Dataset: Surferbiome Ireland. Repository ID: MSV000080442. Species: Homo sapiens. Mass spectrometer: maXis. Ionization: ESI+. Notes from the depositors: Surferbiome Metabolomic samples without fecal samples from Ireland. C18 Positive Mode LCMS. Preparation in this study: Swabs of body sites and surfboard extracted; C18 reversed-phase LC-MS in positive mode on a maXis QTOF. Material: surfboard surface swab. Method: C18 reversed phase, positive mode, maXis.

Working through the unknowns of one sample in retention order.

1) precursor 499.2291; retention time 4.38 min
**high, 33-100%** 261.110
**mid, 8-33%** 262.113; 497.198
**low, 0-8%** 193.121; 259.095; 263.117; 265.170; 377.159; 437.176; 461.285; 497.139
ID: Tentative composition C26H36NaO8+.
Annotated peaks: 193.121 C10H18NaO2+ | 259.095 C13H16NaO4+ | 261.110 C13H18NaO4+

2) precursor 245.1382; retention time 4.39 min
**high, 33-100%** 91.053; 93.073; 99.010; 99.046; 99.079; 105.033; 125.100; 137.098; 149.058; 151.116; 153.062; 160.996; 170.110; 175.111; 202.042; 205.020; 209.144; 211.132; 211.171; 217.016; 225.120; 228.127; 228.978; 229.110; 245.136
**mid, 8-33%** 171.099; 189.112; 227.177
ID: Neutral losses: C6H10O4 to 99.079.

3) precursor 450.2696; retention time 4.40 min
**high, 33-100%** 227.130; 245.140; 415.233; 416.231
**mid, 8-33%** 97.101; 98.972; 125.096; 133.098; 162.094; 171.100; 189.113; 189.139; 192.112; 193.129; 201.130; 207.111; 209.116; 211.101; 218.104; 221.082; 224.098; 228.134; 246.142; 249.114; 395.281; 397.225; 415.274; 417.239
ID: Ion formula C21H40NO9+; adduct and structure open. This scan alone may not settle the call.
Annotated peaks: 97.101 C7H13+ | 125.096 C8H13O+ | 189.113 C9H17O4+ | 221.082 C12H13O4+ | 227.130 C15H17NO+• | 245.140 C12H21O5+ | 397.225 C21H33O7+ (loss of 2 H2O + NH3) | 415.233 C21H35O8+ (loss of H2O + NH3)

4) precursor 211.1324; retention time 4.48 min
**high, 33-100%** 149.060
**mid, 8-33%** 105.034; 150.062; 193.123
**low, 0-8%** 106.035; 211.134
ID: Ion C12H19O3+, likely [M+H]+ of C12H18O3; structure open. This scan alone may not settle the call.
Annotated peaks: 105.034 C7H5O+ | 149.060 C9H9O2+ (loss of C3H10O) | 193.123 C12H17O2+ (loss of H2O) | 211.134 precursor

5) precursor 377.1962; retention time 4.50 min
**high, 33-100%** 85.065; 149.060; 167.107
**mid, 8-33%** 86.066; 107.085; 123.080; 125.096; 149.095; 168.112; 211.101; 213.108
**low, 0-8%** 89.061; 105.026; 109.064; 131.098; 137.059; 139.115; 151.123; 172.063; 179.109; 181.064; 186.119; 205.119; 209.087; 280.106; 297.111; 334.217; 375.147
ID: Tentative composition C21H29O6+.
Annotated peaks: 85.065 C5H9O+ | 107.085 C8H11+ | 109.064 C7H9O+ | 123.080 C8H11O+ | 125.096 C8H13O+ | 137.059 C8H9O2+ | 149.060 C9H9O2+ | 167.107 C10H15O2+ | 181.064 C13H9O+ | 297.111 C18H17O4+ (loss of C3H12O2)

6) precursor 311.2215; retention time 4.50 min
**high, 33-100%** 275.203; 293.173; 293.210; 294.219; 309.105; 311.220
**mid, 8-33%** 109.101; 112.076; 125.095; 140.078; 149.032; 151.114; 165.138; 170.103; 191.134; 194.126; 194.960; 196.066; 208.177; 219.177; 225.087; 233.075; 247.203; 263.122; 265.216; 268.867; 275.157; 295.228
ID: Tentative composition C18H31O4+. Some main peaks are unassigned, so the spectrum may be mixed.

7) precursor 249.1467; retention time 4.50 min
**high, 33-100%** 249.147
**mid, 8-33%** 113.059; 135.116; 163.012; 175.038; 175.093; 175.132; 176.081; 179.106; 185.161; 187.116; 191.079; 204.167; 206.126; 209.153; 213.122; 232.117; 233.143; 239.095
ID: Tentative composition C13H22NaO3+. This ion alone may not settle the call.

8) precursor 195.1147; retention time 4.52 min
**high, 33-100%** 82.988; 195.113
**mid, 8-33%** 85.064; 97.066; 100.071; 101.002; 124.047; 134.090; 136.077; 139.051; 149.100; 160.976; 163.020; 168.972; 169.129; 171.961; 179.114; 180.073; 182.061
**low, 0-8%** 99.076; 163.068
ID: Neutral losses: C4H8 to 139.051. Small ions: 136.077 C8H10NO+, 97.066 C6H9O+.

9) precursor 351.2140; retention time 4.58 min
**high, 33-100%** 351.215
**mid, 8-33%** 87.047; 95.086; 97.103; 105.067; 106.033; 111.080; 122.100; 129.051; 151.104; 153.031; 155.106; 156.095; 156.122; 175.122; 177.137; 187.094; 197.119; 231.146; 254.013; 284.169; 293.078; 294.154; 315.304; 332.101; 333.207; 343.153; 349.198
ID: Tentative composition C18H32NaO5+. This ion alone may not settle the call.

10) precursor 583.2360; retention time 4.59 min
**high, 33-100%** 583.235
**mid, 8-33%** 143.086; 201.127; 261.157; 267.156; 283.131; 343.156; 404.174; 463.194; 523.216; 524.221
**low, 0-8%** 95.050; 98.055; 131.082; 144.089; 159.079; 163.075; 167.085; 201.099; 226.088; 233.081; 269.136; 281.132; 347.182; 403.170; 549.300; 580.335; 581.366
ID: Neutral losses: C2H4O2 to 523.216, C6H12O6 to 403.170. Small ions: 143.086 C11H11+.

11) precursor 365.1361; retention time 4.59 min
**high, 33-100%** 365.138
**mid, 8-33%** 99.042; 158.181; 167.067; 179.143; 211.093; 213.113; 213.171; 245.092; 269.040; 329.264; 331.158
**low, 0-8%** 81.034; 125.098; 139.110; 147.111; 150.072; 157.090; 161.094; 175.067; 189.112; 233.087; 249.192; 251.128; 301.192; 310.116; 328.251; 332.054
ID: Tentative composition C20H22NaO5+.

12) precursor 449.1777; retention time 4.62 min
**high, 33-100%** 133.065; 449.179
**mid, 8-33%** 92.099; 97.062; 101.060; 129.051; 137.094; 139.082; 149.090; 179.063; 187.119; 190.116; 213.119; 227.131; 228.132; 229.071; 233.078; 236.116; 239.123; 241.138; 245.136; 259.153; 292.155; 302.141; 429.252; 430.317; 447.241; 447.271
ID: Unassigned.

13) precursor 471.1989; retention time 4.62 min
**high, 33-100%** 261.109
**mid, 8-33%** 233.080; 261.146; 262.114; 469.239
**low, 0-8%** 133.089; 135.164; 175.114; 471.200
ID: Tentative composition C24H32NaO8+.
Candidates for C24H32O8 [M+Na]+, with the chance of each: c1ccc2c(c1)OCCOCCOCCOc1ccccc1OCCOCCOCCO2 13% | something else 87%
Annotated peaks: 261.109 C13H18NaO4+ | 261.146 C14H22NaO3+ | 471.200 precursor

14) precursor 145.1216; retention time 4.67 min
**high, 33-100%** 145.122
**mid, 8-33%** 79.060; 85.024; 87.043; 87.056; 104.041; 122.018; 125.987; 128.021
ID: Tentative composition C8H17O2+. This scan alone may not settle the call.

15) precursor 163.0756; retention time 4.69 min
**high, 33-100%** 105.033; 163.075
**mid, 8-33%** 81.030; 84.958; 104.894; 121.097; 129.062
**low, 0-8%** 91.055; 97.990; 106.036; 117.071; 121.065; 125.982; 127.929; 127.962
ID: Ion C10H11O2+, likely [M+H]+ of C10H10O2; structure open.
Candidates for C10H10O2 [M+H]+, with the chance of each: Benzoylacetone, CC(=O)CC(=O)c1ccccc1 29% | 6-(furan-2-yl)hex-5-yn-2-one, CC(=O)CCC#Cc1ccco1 19% | 1-(7-methoxycyclohepta-1,3,4,6-tetraen-1-yl)ethanone, COC1=CC=C=CC=C1C(C)=O 16% | something else 36%
Annotated peaks: 91.055 C7H7+ (loss of C3H4O2) | 105.033 C7H5O+ (loss of C3H6O) | 121.065 C8H9O+ (loss of C2H2O) | 163.075 precursor

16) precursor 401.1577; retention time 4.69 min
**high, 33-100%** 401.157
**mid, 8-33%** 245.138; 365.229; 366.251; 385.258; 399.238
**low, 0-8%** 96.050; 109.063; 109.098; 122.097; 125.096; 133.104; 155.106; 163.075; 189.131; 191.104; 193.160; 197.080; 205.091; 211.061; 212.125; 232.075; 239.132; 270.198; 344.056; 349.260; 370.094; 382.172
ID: Tentative composition C20H26NaO7+.

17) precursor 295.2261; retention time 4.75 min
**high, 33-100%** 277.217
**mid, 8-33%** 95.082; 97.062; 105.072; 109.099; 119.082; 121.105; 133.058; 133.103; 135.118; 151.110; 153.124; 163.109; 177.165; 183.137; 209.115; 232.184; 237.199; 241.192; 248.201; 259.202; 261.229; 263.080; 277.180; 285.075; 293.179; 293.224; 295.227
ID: Tentative composition C18H31O3+. Some main peaks are unassigned, so the spectrum may be mixed.

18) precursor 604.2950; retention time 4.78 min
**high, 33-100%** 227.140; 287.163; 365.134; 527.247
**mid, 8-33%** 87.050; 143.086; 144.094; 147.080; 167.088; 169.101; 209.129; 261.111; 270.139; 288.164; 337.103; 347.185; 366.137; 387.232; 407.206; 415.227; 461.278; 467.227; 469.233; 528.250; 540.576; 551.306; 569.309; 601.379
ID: Tentative composition C28H46NO13+. This ion alone may not settle the call.

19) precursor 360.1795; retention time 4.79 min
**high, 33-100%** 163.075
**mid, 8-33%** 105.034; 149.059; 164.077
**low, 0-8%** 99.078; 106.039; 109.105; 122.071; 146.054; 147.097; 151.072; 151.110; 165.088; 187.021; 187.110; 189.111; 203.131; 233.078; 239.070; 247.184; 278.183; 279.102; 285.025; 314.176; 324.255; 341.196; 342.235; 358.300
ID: Tentative composition C20H26NO5+.
Annotated peaks: 105.034 C7H5O+ | 149.059 C9H9O2+ | 163.075 C10H11O2+ | 189.111 C9H17O4+ | 279.102 C18H15O3+ (loss of C2H11NO2) | 314.176 C19H24NO3+ (loss of CH2O2)
